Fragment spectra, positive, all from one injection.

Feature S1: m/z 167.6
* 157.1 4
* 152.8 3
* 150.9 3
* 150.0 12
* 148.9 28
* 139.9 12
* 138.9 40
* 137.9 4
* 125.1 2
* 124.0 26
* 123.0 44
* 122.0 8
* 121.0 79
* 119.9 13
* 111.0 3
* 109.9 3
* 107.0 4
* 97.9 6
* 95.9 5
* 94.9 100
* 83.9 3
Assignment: Likely inorganic or metal-containing ion. Estimated probability 0.65. tR 347 s.

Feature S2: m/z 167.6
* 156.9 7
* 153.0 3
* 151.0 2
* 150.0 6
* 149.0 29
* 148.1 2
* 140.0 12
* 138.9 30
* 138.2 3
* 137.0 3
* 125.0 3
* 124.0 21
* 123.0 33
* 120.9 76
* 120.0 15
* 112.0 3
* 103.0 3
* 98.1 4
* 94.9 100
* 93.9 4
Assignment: Likely inorganic or metal-containing ion. Estimated probability 0.65. tR 360 s.

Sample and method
Organism: Aspergillus flavus + Ralstonia solanacearum
Acquired on: LTQ FT
Strain: GMI1000
Extract: butanol
Treatment: co-culture side-by-side
Project: Peanut Pathogen Interactions
Tags: Peanuts, Interactions
MassIVE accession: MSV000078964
